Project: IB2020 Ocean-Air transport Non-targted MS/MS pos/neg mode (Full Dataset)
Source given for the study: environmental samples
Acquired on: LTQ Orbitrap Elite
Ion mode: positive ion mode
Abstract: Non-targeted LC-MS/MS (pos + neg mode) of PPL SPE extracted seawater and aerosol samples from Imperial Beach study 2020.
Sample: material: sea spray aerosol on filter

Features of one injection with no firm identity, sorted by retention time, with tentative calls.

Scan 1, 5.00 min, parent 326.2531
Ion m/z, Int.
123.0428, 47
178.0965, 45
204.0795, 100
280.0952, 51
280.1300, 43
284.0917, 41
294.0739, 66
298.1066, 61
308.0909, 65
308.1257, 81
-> Best ion formula, uncertain: C15H36NO6+. Another ion of the same compound would help confirm this.

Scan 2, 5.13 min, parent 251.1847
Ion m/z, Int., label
89.0593, 100, C4H9O2+
101.0956, 17, C6H13O+
107.0698, 14, C4H11O3+
133.0856, 39, C6H13O3+
145.1219, 12, C8H17O2+
191.1055, 10, 
195.1227, 10, C8H19O5+
205.1218, 10, 
233.1157, 13, 
233.1513, 9, 
-> Tentatively Tetraethyleneglycol monobutyl ether, CCCCOCCOCCOCCOCCO (C12H26O5, [M+H]+). Likely class: Organooxygen compounds.
Structure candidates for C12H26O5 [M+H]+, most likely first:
- Tetraethyleneglycol monobutyl ether, CCCCOCCOCCOCCOCCO 0.68
- something else 0.32

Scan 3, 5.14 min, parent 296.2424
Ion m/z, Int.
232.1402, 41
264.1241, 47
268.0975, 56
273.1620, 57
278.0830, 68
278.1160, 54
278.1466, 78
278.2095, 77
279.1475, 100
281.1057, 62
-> Composition C14H34NO5+; not identified further. A better scan would help confirm this.

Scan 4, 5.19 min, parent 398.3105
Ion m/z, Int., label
59.0495, 45, C3H7O+
89.0592, 12, C4H9O2+
101.0594, 14, C5H9O2+
103.0749, 100, C5H11O2+
115.0750, 10, C6H11O2+
117.0907, 50, C6H13O2+
133.0852, 12, C6H13O3+
161.1169, 46, C8H17O3+
219.1584, 11, 
353.2555, 10, 
-> C19H44NO7+; most likely C19H40O7 as [M+NH4]+. No structure assigned.

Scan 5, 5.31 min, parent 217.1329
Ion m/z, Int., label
96.0804, 4, C6H10N+
105.0331, 100, C7H5O+
114.0910, 3, 
217.1338, 61, precursor
-> C13H17N2O+; most likely C13H16N2O as [M+H]+. No structure assigned. Likely class: Benzene and substituted derivatives.
Structure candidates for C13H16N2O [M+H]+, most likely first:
- N-(3,4,5,6-tetrahydro-2H-azepin-7-yl)benzamide, O=C(NC1=NCCCCC1)c1ccccc1 0.19
- N-(1-methylpiperidin-2-ylidene)benzamide, CN1CCCCC1=NC(=O)c1ccccc1 0.04
- something else 0.77

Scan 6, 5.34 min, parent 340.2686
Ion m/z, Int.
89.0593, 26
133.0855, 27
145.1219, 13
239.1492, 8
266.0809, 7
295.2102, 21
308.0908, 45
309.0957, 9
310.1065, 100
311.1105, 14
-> Composition C16H38NO6+; not identified further. A better scan would help confirm this.

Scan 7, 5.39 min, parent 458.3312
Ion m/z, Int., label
59.0497, 15, C3H7O+
73.0651, 12, C4H9O+
87.0436, 100, C4H7O2+
89.0593, 30, C4H9O2+
103.0748, 52, C5H11O2+
115.0750, 34, C6H11O2+
117.0908, 41, C6H13O2+
133.0851, 17, C6H13O3+
147.1013, 23, C7H15O3+
161.1169, 21, C8H17O3+
-> C21H48NO9+; most likely C21H44O9 as [M+NH4]+. No structure assigned.

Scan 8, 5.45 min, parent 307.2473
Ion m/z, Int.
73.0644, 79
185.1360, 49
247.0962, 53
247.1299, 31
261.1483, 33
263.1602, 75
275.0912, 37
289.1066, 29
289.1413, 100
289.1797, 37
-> Best ion formula, uncertain: C16H35O5+. The call may need more than this one scan.

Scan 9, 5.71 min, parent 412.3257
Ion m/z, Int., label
56.9600, 15, 
59.0495, 43, C3H7O+
103.0744, 16, C5H11O2+
117.0904, 100, C6H13O2+
152.0513, 22, 
174.0530, 16, 
175.1317, 45, C9H19O3+
242.2097, 22, 
269.0998, 16, 
294.2536, 21, 
-> C20H46NO7+; most likely C20H42O7 as [M+NH4]+. No structure assigned. A better scan would help confirm this.
Structure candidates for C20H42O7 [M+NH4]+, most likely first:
- CCOC(C)COC(C)COC(C)COC(C)COC(C)COC(C)CO 0.35
- CCOCC(C)OCC(C)OCC(C)OCC(C)OCC(C)OCC(C)O 0.22
- something else 0.43

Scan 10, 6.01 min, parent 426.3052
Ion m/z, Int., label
59.0468, 13, 
59.0499, 39, C3H7O+
97.0644, 17, C6H9O+
101.0592, 44, C5H9O2+
103.0749, 89, C5H11O2+
115.0749, 100, C6H11O2+
117.0906, 32, C6H13O2+
161.1171, 29, C8H17O3+
219.1589, 6, C11H23O4+
231.1013, 7, 
-> C20H44NO8+; most likely C20H40O8 as [M+NH4]+. No structure assigned.

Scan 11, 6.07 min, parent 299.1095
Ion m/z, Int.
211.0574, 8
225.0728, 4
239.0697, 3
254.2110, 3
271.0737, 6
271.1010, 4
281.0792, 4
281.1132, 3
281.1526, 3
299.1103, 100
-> Tentatively Triethyl citrate, CCOC(=O)CC(O)(CC(=O)OCC)C(=O)OCC (C12H20O7, [M+Na]+).

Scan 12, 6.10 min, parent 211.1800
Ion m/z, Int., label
71.0853, 7, C5H11+
99.0801, 10, C6H11O+
113.1070, 97, C6H13N2+
137.0595, 7, 
151.0753, 7, 
151.1115, 25, C10H15O+
161.0959, 12, 
179.1064, 37, 
193.1221, 10, 
211.1801, 100, precursor
-> C12H23N2O+; most likely C12H22N2O as [M+H]+. No structure assigned.
Structure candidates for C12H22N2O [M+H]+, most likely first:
- N-(5-cyanopentyl)hexanamide, CCCCCC(=O)NCCCCCC#N 0.28
- CC(C)(C)CC(=O)N1CCC2CNCC21 0.05
- something else 0.67

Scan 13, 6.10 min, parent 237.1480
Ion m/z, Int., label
121.1008, 10, C9H13+
159.1166, 7, C12H15+
163.0750, 13, C10H11O2+
177.0908, 12, C11H13O2+
177.1270, 10, C12H17O+
191.1425, 11, C13H19O+
205.0490, 15, 
205.0850, 8, 
219.1373, 43, C14H19O2+
237.1496, 100, precursor
-> C14H21O3+; most likely C14H20O3 as [M+H]+. No structure assigned.

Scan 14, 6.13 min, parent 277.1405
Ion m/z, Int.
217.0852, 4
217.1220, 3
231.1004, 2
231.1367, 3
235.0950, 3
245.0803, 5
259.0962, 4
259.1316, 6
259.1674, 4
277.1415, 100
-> Composition C14H22NaO4+; not identified further. Another ion of the same compound would help confirm this.

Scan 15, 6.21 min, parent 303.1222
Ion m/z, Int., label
147.0438, 100, C9H7O2+
151.0388, 8, C8H7O3+
151.0750, 47, C9H11O2+
179.0699, 46, C10H11O3+
303.1198, 15, precursor
-> [M+H]+ of C17H18O5; a weak lead is 1,2-bis(4-hydroxy-3-methoxyphenyl)propan-1-one, COc1cc(C(=O)C(C)c2ccc(O)c(OC)c2)ccc1O or something close to it.
Structure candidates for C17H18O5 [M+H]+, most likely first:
- 1,2-bis(4-hydroxy-3-methoxyphenyl)propan-1-one, COc1cc(C(=O)C(C)c2ccc(O)c(OC)c2)ccc1O 0.35
- 2-methoxy-5-[1-(6-methoxy-1,3-benzodioxol-5-yl)ethyl]phenol, COc1ccc(C(C)c2cc3c(cc2OC)OCO3)cc1O 0.05
- something else 0.60

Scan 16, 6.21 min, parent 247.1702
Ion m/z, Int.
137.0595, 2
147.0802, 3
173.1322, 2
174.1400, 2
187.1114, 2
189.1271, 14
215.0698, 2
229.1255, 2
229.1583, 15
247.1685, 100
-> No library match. No formula scored well. Precursor loses H2O to 229.1583. By mass alone: 173.1322 C13H17+, 137.0595 C8H9O2+.

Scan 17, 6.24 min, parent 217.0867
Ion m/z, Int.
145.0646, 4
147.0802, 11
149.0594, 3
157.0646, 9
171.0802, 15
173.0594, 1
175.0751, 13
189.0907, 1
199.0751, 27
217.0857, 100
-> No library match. No formula scored well. Precursor loses H2O to 199.0751, C2H2O to 175.0751, CH2O2 to 171.0802, C2H4O2 to 157.0646.

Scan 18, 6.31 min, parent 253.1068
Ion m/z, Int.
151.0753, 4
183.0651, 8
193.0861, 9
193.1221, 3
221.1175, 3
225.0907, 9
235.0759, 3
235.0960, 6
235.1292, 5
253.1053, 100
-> Best ion formula, uncertain: C13H17O5+.

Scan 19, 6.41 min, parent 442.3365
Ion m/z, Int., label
59.0494, 53, C3H7O+
87.0439, 6, C4H7O2+
99.0798, 4, 
101.0593, 8, C5H9O2+
103.0745, 5, C5H11O2+ (*C(C)OCC(C)O)
115.0746, 6, C6H11O2+
117.0907, 100, C6H13O2+
175.1324, 28, C9H19O3+
233.1740, 9, C12H25O4+
-> [M+NH4]+ of C21H44O8, probably PPG (7), CC(O)COC(C)COC(C)COC(C)COC(C)COC(C)COC(C)CO.
Structure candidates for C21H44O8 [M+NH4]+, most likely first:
- PPG (7), CC(O)COC(C)COC(C)COC(C)COC(C)COC(C)COC(C)CO 0.84
- CC(O)COCC(C)OCC(C)OCC(C)OCC(C)OCC(C)OCC(C)O 0.03
- something else 0.13

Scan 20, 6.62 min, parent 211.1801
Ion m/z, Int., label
82.0648, 4, 
102.1273, 100, C6H16N+
110.0597, 3, 
113.1069, 3, 
128.0703, 8, 
151.0751, 3, 
151.1113, 4, 
183.0798, 4, 
193.1220, 5, 
211.1800, 57, precursor
-> C12H23N2O+; most likely C12H22N2O as [M+H]+. No structure assigned.
Structure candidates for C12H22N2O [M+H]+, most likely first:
- CCCCCCNC(=O)CCCCC#N (in silico) 0.20
- something else 0.80

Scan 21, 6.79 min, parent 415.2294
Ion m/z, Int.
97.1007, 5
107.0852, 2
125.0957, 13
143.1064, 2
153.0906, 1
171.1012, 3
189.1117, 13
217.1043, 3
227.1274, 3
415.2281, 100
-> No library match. Ranked ion formulas (unconfirmed): C19H36NaO8+ (score 0.54, explains 93%). If right, neutral C19H36O8, [M+Na]+. Assuming C19H36NaO8+: main product ions: 227.1274 C12H19O4+, 217.1043 C8H18NaO5+, 189.1117 C9H17O4+, 171.1012 C9H15O3+, 153.0906 C9H13O2+, 143.1064 C8H15O2+, 125.0957 C8H13O+, 107.0852 C8H11+, 97.1007 C7H13+.

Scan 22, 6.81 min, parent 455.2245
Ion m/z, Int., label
101.0593, 4, C5H9O2+
102.0626, 1, 
107.0847, 1, 
189.1117, 2, C9H17O4+
211.0934, 24, C9H16NaO4+
245.1376, 6, C12H21O5+
267.1196, 24, C12H20NaO5+
395.1677, 1, C18H28NaO8+
437.2195, 1, 
455.2239, 100, precursor
-> Best ion formula, uncertain: C21H36NaO9+.

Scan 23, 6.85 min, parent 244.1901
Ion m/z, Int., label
114.0910, 100, C6H12NO+
146.1175, 34, C7H16NO2+
220.0307, 9, 
226.1242, 7, 
226.2527, 49, 
-> C13H26NO3+; most likely C13H25NO3 as [M+H]+. No structure assigned.
Structure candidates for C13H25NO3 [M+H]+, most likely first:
- methyl 6-(hexanoylamino)hexanoate, CCCCCC(=O)NCCCCCC(=O)OC 0.43
- methyl 6-(4-methylpentanoylamino)hexanoate, COC(=O)CCCCCNC(=O)CCC(C)C 0.25
- methyl 6-(3-methylpentanoylamino)hexanoate, CCC(C)CC(=O)NCCCCCC(=O)OC 0.04
- methyl 6-(2,3-dimethylbutanoylamino)hexanoate, COC(=O)CCCCCNC(=O)C(C)C(C)C 0.03
- something else 0.25

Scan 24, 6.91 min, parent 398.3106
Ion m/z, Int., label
59.0496, 61, C3H7O+
87.0800, 57, C5H11O+
103.0753, 88, C5H11O2+
117.0900, 100, C6H13O2+
125.0956, 26, C8H13O+
135.9281, 26, 
147.1008, 37, C7H15O3+
186.2165, 36, 
189.1111, 68, C9H17O4+
383.9981, 65, 
-> C19H44NO7+; most likely C19H40O7 as [M+NH4]+. No structure assigned. Likely class: Organooxygen compounds. A better scan would help confirm this.

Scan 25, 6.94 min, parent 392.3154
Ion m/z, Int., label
163.1480, 9, C12H19+
195.1382, 9, C12H19O2+
221.1538, 9, C14H21O2+
247.1698, 9, 
275.2016, 12, 
321.2586, 9, 
339.2682, 10, C24H35O+
357.2777, 100, C24H37O2+
374.3048, 73, C24H40NO2+
383.9978, 20, 
-> C24H42NO3+; most likely C24H41NO3 as [M+H]+. No structure assigned. Likely class: Steroids and steroid derivatives.
Structure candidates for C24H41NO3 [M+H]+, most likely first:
- CC(CCC(=O)O)C1CCC2C3CCC4CC(N)CCC4(C)C3CC(O)C12C 0.18
- CC(CCC(=O)O)C1CCC2C3C(O)CC4CC(N)CCC4(C)C3CCC12C 0.11
- CC(CCC(=O)O)C1C(N)CC2C3CCC4CCCCC4(C)C3CC(O)C21C 0.04
- CC(CCC(=O)O)C1CCC2C3CCC4CC(O)CCC4(C)C3CC(N)C12C 0.03
- something else 0.64

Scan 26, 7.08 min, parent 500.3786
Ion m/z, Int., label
57.0331, 5, C3H5O+
59.0488, 68, C3H7O+
87.0437, 4, 
99.0799, 4, C6H11O+
101.0957, 4, 
115.0754, 7, C6H11O2+
117.0906, 100, C6H13O2+
135.1013, 3, 
175.1326, 31, C9H19O3+
233.1793, 6, 
-> [M+NH4]+ of C24H50O9, probably PPG (8), CC(O)COC(C)COC(C)COC(C)COC(C)COC(C)COC(C)COC(C)CO.
Structure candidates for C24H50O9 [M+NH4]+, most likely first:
- PPG (8), CC(O)COC(C)COC(C)COC(C)COC(C)COC(C)COC(C)COC(C)CO 0.71
- CC(O)COC(C)COC(C)COC(C)COCC(C)OCC(C)OCC(C)OCC(C)O 0.06
- something else 0.23

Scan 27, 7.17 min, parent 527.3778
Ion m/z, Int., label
59.0467, 21, 
59.0497, 100, C3H7O+
101.0594, 14, C5H9O2+
103.0748, 88, C5H11O2+
115.0750, 15, C6H11O2+
117.0906, 74, C6H13O2+
161.1167, 24, C8H17O3+
175.1328, 11, C9H19O3+
409.1791, 5, 
434.7448, 5, 
-> C26H55O10+; most likely C26H54O10 as [M+H]+. No structure assigned.
Structure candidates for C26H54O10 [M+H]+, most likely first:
- CCOCC(O)COC(C)COC(C)COC(C)COC(C)COC(C)COC(C)COC(C)CO 0.15
- CC(O)COC(C)COC(C)COC(C)COC(C)COC(C)COC(C)COC(C)COCCO (in silico) 0.09
- CC(CO)OCC(C)OCC(C)OCC(C)OCC(C)OCC(C)OCC(C)OCC(C)OCCO (in silico) 0.05
- something else 0.71

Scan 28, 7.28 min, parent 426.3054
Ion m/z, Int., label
101.0593, 100, C5H9O2+
117.0905, 4, 
426.2997, 3, precursor
-> Best ion formula, uncertain: C20H44NO8+. Another ion of the same compound would help confirm this.

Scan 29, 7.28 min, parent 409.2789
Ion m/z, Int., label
101.0593, 100, C5H9O2+
151.0751, 5, C9H11O2+
237.1110, 6, 
239.0884, 4, 
265.1402, 6, 
305.0477, 4, 
305.1715, 7, 
349.1601, 9, 
362.7045, 4, 
377.1550, 6, 
-> Composition C20H41O8+; not identified further. A better scan would help confirm this.
Structure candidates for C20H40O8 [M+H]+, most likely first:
- CC(=O)OCC(C)OCC(C)OCC(C)OCC(C)OCC(C)OCC(C)O (in silico) 0.09
- CC(=O)OC(C)COC(C)COC(C)COC(C)COC(C)COC(C)CO (in silico) 0.06
- something else 0.85

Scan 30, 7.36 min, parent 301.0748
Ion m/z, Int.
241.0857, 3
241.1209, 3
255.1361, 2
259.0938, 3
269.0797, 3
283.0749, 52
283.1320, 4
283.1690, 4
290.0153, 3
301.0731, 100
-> Probably not a sample metabolite as such: calcium adduct ion, CaC12H20NO3Cl+.

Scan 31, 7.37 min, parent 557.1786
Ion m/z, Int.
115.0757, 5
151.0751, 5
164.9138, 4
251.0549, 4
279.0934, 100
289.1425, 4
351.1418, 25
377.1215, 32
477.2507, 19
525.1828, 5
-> Possibly a dimer of the ion at 279.0934. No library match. Ranked ion formulas (unconfirmed): C24H33N2O11S+ (score 0.15, explains 61%).

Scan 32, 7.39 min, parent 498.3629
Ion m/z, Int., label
57.0332, 5, C3H5O+
59.0488, 68, C3H7O+
87.0438, 4, 
97.0644, 10, C6H9O+
99.0798, 5, C6H11O+
101.0957, 4, 
115.0751, 79, C6H11O2+
117.0907, 100, C6H13O2+
175.1327, 26, C9H19O3+
233.1792, 6, 
-> C24H52NO9+; most likely C24H48O9 as [M+NH4]+. No structure assigned.

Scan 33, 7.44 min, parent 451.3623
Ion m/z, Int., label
55.0548, 6, C4H7+
73.0644, 100, C4H9O+
135.0797, 6, C9H11O+
137.0586, 9, C8H9O2+
151.0747, 7, C9H11O2+
207.0979, 6, 
221.1145, 6, 
265.1048, 6, 
279.1209, 6, 
347.1814, 8, 
-> Composition C24H51O7+; not identified further. A better scan would help confirm this.

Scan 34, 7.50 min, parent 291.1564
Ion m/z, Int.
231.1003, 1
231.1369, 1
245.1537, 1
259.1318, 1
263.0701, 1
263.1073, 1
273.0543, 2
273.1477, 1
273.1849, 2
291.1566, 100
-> Best ion formula, uncertain: C15H24NaO4+. Another ion of the same compound would help confirm this.
